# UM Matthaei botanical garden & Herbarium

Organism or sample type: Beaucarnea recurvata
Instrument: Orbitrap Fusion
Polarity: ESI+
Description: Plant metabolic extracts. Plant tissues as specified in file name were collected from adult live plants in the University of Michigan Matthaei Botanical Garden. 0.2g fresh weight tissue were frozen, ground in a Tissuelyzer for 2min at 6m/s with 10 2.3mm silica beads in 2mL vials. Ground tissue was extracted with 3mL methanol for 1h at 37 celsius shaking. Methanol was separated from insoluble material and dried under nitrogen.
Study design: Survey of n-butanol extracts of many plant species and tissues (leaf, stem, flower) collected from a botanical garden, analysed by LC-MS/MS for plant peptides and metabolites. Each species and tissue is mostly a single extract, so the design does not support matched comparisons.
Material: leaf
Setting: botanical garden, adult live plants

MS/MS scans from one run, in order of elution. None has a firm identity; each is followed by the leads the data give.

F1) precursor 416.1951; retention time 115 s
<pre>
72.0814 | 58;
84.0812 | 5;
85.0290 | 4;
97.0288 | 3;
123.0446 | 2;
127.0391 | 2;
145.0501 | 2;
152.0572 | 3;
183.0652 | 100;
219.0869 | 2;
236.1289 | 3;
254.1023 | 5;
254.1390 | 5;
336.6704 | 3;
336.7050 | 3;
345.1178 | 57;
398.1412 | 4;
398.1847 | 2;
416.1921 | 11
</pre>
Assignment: Low-mass fragments fit 84.0812 C5H10N+, 72.0814 C4H10N+. Formula: undetermined. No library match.

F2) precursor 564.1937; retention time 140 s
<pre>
85.0291 | 4;
145.0495 | 4;
155.0701 | 2;
162.0756 | 2;
180.0872 | 3;
191.0704 | 4 C11H11O3+;
215.0702 | 2;
219.0652 | 13 C12H11O4+;
245.0807 | 3;
247.0965 | 2;
257.0810 | 7 C15H13O4+;
260.0684 | 4;
273.0764 | 3;
275.0912 | 100 C15H15O5+;
277.0702 | 12 C14H13O6+;
287.0555 | 6 C15H11O6+;
293.1008 | 2;
301.0709 | 10 C16H13O6+;
319.0811 | 34;
337.0916 | 61 C16H17O8+;
355.1029 | 3;
385.1120 | 5 C17H21O10+
</pre>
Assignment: C23H34NO15+; most likely C23H30O15 as [M+NH4]+. No structure assigned. Estimated probability 0.74.

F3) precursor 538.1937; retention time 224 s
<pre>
85.0291 | 20 C4H5O2+;
97.0290 | 6 C5H5O2+;
121.0288 | 4;
127.0393 | 5 C6H7O3+;
133.1000 | 3;
145.0499 | 8 C6H9O4+;
173.1321 | 5 C13H17+;
191.1429 | 12 C13H19O+;
197.1171 | 6 C11H17O3+;
209.1541 | 15 C13H21O2+;
211.0752 | 6 C14H11O2+;
243.1017 | 100 C15H15O3+;
295.0961 | 42 C18H15O4+;
323.0913 | 39;
341.1013 | 6 C19H17O6+;
432.7872 | 4;
432.8481 | 4
</pre>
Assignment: Ion formula C25H32NO12+; adduct and structure open. This scan alone may not settle the call. Estimated probability 0.92.

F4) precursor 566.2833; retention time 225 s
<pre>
145.1013 | 7 C11H13+;
147.1169 | 13 C11H15+;
171.1168 | 3;
189.1274 | 100 C13H17O+;
207.1380 | 17 C13H19O2+
</pre>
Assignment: C25H44NO13+; most likely C25H40O13 as [M+NH4]+. No structure assigned. This scan alone may not settle the call. Estimated probability 0.81.

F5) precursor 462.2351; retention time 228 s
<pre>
85.0289 | 12 C4H5O2+;
95.0497 | 8 C6H7O+;
97.0652 | 5 C6H9O+;
107.0858 | 3;
109.1017 | 3;
129.0547 | 13 C6H9O3+;
135.0810 | 3;
137.0601 | 6 C8H9O2+;
145.0495 | 3;
147.0804 | 3;
175.1117 | 4;
205.1231 | 5 C13H17O2+;
207.1011 | 4;
211.0964 | 5 C11H15O4+;
217.1225 | 4 C14H17O2+;
219.1377 | 5 C14H19O2+;
221.1171 | 3;
223.1321 | 11 C13H19O3+;
235.1330 | 11 C14H19O3+;
247.1330 | 8 C15H19O3+;
253.1429 | 11 C14H21O4+;
265.1432 | 34 C15H21O4+;
283.1539 | 100 C15H23O5+;
373.1656 | 5 C21H25O6+;
391.1745 | 18 C21H27O7+;
409.1842 | 3;
427.1982 | 3;
445.2061 | 8 C21H33O10+
</pre>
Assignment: Tentative composition C21H36NO10+. This scan alone may not settle the call. Estimated probability 0.51.

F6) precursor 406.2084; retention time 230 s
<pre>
95.0859 | 4;
111.0805 | 3;
153.0545 | 3;
163.1119 | 4;
173.0957 | 4 C12H13O+;
191.1066 | 21 C12H15O2+;
209.1173 | 24 C12H17O3+;
227.1277 | 100 C12H19O4+
</pre>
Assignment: [M+NH4]+ of C18H28O9; probably 12:4+3O fatty acyl hexoside, O=C(O)CC1CCC(=O)C1CC=CCCOC1OC(CO)C(O)C(O)C1O or a near isomer. Class: Fatty Acyls. Estimated probability 0.71.
Candidates for C18H28O9 [M+NH4]+, with the chance of each: 0.33 12:4+3O fatty acyl hexoside, O=C(O)CC1CCC(=O)C1CC=CCCOC1OC(CO)C(O)C(O)C1O; 0.09 beta-Glucopyranosyl-11-hydroxyjasmonic acid, CC(C=CCC1C(=O)CCC1CC(=O)O)OC1OC(CO)C(O)C(O)C1O; 0.06 O=C(O)CC1CCC(=O)C1CC=CCCOC1C(CO)OC(O)C(O)C1O; 0.03 CC(C=CCC1C(=O)CCC1CC(=O)O)OC1(O)C(CO)OCC(O)C1O; 0.49 not listed

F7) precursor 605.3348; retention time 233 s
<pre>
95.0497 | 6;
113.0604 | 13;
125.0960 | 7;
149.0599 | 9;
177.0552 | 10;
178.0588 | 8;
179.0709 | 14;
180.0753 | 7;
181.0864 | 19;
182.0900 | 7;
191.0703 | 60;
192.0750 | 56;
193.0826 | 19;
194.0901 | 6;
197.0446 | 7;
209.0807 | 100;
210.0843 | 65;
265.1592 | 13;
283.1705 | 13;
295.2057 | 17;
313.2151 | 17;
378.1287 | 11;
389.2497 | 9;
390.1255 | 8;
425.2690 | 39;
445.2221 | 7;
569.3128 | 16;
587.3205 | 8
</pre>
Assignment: Mass differences fit 2 H2O to 569.3128. Low-mass fragments fit 113.0604 C6H9O2+, 95.0497 C6H7O+. Formula: undetermined. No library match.

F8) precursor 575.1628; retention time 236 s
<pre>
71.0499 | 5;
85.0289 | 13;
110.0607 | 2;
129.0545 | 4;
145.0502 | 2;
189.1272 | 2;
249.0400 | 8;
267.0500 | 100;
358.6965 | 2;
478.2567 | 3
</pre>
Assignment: Low-mass fragments fit 85.0289 C4H5O2+, 71.0499 C4H7O+. Formula: undetermined. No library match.

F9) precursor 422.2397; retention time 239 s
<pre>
85.0291 | 3;
95.0494 | 2;
99.0445 | 4;
109.0648 | 8 C7H9O+;
109.1016 | 4;
111.0806 | 3;
135.0806 | 4 C9H11O+;
145.0501 | 2;
147.1166 | 7 C11H15+;
149.0961 | 18 C10H13O+;
151.0754 | 5 C9H11O2+;
155.0693 | 2;
161.1325 | 3;
165.1275 | 4;
167.0705 | 2;
181.0859 | 21 C10H13O3+;
189.1273 | 9 C13H17O+;
193.0861 | 4;
195.1016 | 2;
207.1021 | 3;
207.1381 | 31 C13H19O2+;
209.1176 | 8 C12H17O3+;
210.0887 | 3;
225.1129 | 56 C12H17O4+;
225.1482 | 100 C13H21O3+;
243.1228 | 7 C12H19O5+;
243.1591 | 16 C13H23O4+
</pre>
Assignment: C19H36NO9+; most likely C19H32O9 as [M+NH4]+. No structure assigned. This scan alone may not settle the call. Estimated probability 0.74.

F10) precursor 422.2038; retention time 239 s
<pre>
85.0290 | 4;
95.0495 | 3;
109.0651 | 7 C7H9O+;
109.1015 | 2;
135.0806 | 2;
145.0494 | 2;
147.1167 | 6 C11H15+;
149.0961 | 11 C10H13O+;
151.0755 | 4 C9H11O2+;
155.0700 | 2;
167.1067 | 2;
171.1174 | 2;
181.0858 | 19 C10H13O3+;
189.1278 | 8 C13H17O+;
193.0852 | 3;
207.1021 | 5 C12H15O3+;
207.1381 | 27 C13H19O2+;
209.1173 | 14 C12H17O3+;
210.0878 | 2;
225.0893 | 3;
225.1126 | 77 C12H17O4+;
225.1481 | 100 C13H21O3+;
243.1227 | 10 C12H19O5+;
243.1592 | 19 C13H23O4+;
381.1526 | 3;
387.2026 | 3
</pre>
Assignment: Tentative composition C18H32NO10+. This scan alone may not settle the call. Estimated probability 0.68.

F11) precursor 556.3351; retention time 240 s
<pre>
81.0704 | 6 C6H9+;
83.0863 | 6 C6H11+;
85.0289 | 80 C4H5O2+;
95.0858 | 14 C7H11+;
97.0288 | 13 C5H5O2+;
97.1015 | 11 C7H13+;
109.0280 | 6 C6H5O2+;
109.1016 | 30 C8H13+;
123.1171 | 45 C9H15+;
127.0391 | 33 C6H7O3+;
128.9107 | 4;
137.1327 | 20 C10H17+;
145.0495 | 92 C6H9O4+;
163.0602 | 55 C6H11O5+;
179.1793 | 100 C13H23+;
197.1900 | 86 C13H25O+;
267.0396 | 4;
271.1383 | 5 C10H23O8+;
359.2432 | 9 C19H35O6+;
438.3074 | 5 C21H44NO8+
</pre>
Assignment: Tentatively CC(CCC1C(C)CC(OC2OC(CO)C(O)C(O)C2O)CC1(C)C)OC1OC(CO)C(O)C(O)C1O or a related isomer (C25H46O12, [M+NH4]+). Estimated probability 0.51.

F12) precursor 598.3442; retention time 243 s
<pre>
69.0343 | 4 C4H5O+;
85.0291 | 5 C4H5O2+;
87.0445 | 6 C4H7O2+;
97.0290 | 6 C5H5O2+;
102.0553 | 3;
115.0394 | 10 C5H7O3+;
133.0497 | 8 C5H9O4+;
208.2069 | 3;
226.2171 | 3;
232.2064 | 2;
250.2170 | 4;
268.2271 | 10 C16H30NO2+;
286.2380 | 27 C16H32NO3+;
304.2481 | 100 C16H34NO4+;
328.2482 | 3;
346.2589 | 12 C18H36NO5+;
430.2803 | 2;
436.2899 | 9 C21H42NO8+;
448.2929 | 4 C22H42NO8+;
466.3014 | 43 C22H44NO9+;
508.3114 | 4 C24H46NO10+;
598.3440 | 59 precursor
</pre>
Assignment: Tentative composition C27H52NO13+. This ion alone may not settle the call. Estimated probability 0.66.

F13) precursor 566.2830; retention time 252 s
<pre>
85.0292 | 14 C4H5O2+;
123.0800 | 10 C8H11O+;
125.0960 | 10 C8H13O+;
145.0492 | 10 C6H9O4+;
167.1067 | 19 C10H15O2+;
191.1073 | 11 C12H15O2+;
207.1390 | 8 C13H19O2+;
225.1484 | 100 C13H21O3+;
249.1483 | 95 C15H21O3+;
267.1587 | 11 C15H23O4+;
291.1593 | 31 C17H23O4+;
333.1722 | 10;
351.1805 | 28;
369.1900 | 16 C19H29O7+;
380.0845 | 14 C13H18NO12+;
387.2017 | 29 C19H31O8+;
398.0955 | 19;
410.0949 | 14 C14H20NO13+;
428.1068 | 9;
446.1147 | 7;
452.1052 | 9;
458.1155 | 10;
470.1164 | 10;
482.1141 | 12;
494.1147 | 10;
512.1293 | 12;
530.1383 | 16;
548.1445 | 11
</pre>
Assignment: C25H44NO13+; most likely C25H40O13 as [M+NH4]+. No structure assigned. This scan alone may not settle the call. Estimated probability 0.71.

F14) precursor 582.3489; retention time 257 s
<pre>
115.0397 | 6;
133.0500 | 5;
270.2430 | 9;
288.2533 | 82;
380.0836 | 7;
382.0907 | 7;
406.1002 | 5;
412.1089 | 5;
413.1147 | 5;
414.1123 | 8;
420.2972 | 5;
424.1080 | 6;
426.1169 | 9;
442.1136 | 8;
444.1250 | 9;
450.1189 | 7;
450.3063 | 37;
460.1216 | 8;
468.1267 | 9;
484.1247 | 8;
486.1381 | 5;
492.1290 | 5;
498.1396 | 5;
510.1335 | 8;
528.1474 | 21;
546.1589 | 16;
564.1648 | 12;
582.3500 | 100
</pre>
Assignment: Mass differences fit C5H8O4 to 450.3063. Low-mass fragments fit 115.0397 C5H7O3+. Formula: undetermined. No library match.

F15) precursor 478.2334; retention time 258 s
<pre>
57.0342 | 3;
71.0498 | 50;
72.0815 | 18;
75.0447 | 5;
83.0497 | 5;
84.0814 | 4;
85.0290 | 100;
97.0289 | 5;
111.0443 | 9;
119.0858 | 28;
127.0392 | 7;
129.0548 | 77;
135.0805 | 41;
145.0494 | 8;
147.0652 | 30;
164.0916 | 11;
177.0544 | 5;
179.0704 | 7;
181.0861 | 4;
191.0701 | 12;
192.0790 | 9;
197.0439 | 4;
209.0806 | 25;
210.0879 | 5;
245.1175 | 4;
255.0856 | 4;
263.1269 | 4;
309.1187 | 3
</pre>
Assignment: Low-mass fragments fit 129.0548 C6H9O3+, 127.0392 C6H7O3+, 119.0858 C9H11+, 111.0443 C6H7O2+, 85.0290 C4H5O2+, 75.0447 C3H7O2+, 72.0815 C4H10N+, 71.0498 C4H7O+. Formula candidates: C27H32N3O5+ 0.18. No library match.

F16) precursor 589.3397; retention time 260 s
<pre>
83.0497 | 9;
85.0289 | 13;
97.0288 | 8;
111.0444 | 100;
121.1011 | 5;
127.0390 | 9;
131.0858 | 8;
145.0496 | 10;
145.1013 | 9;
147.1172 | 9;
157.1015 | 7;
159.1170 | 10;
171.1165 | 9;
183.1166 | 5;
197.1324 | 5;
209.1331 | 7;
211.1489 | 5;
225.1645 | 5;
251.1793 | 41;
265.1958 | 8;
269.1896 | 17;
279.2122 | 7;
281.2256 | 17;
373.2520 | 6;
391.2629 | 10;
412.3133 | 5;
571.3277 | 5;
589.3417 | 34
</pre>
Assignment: Formula candidates: C33H49O9+ 0.61; C32H50N2O6P+ 0.09. The first would be C33H48O9 as [M+H]+. Assuming C33H49O9+: peaks explained: 571.3277 C33H47O8+, 391.2629 C27H35O2+, 281.2256 C21H29+, 279.2122 C21H27+, 269.1896 C19H25O+, 265.1958 C20H25+, 251.1793 C19H23+, 225.1645 C17H21+, 211.1489 C16H19+, 209.1331 C16H17+, 197.1324 C15H17+, 183.1166 C14H15+, 171.1165 C13H15+, 159.1170 C12H15+, 157.1015 C12H13+, 147.1172 C11H15+, 145.1013 C11H13+, 145.0496 C6H9O4+, 131.0858 C10H11+, 127.0390 C6H7O3+, 121.1011 C9H13+, 111.0444 C6H7O2+, 97.0288 C5H5O2+, 85.0289 C4H5O2+, 83.0497 C5H7O+. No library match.

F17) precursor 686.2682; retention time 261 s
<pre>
93.0339 | 3;
125.0600 | 3;
149.0598 | 11 C9H9O2+;
153.0919 | 6 C9H13O2+;
177.0551 | 19 C10H9O3+;
181.0499 | 4;
181.0857 | 16 C10H13O3+;
191.0702 | 10 C11H11O3+;
193.0862 | 3;
209.0809 | 100 C11H13O4+;
228.1758 | 3;
279.0865 | 28 C14H15O6+
</pre>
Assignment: Tentative composition C31H44NO16+. This scan alone may not settle the call. Estimated probability 0.57.

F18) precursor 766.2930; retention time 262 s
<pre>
54.9230 | 6;
77.9256 | 5;
81.9267 | 6;
88.8645 | 6;
89.0454 | 7;
151.1625 | 6;
161.0959 | 7 C11H13O+;
178.0500 | 100 C9H8NO3+;
187.1122 | 6 C13H15O+;
189.0906 | 9 C12H13O2+;
201.1268 | 8 C14H17O+;
203.1071 | 11 C13H15O2+;
207.1010 | 11 C12H15O3+;
217.1232 | 9 C14H17O2+;
219.1381 | 9 C14H19O2+;
247.1329 | 54 C15H19O3+;
340.1016 | 16 C15H18NO8+;
409.1854 | 12 C21H29O8+;
427.1974 | 10 C21H31O9+;
586.2202 | 8;
604.2395 | 13 C30H38NO12+;
694.8594 | 7
</pre>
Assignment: Ion formula C36H48NO17+; adduct and structure open. This scan alone may not settle the call. Estimated probability 0.91.

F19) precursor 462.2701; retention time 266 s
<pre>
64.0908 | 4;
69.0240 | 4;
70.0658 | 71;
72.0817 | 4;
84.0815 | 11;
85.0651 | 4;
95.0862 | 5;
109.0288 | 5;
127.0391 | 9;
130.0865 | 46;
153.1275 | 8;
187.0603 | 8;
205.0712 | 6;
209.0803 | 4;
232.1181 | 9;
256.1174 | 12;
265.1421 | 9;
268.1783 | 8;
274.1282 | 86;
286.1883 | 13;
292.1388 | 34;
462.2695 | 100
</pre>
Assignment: Low-mass fragments fit 130.0865 C6H12NO2+, 127.0391 C6H7O3+, 109.0288 C6H5O2+, 95.0862 C7H11+, 84.0815 C5H10N+, 70.0658 C4H8N+. Commonly read as 70.0658 (proline immonium), though other structures fit. Formula: undetermined. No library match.
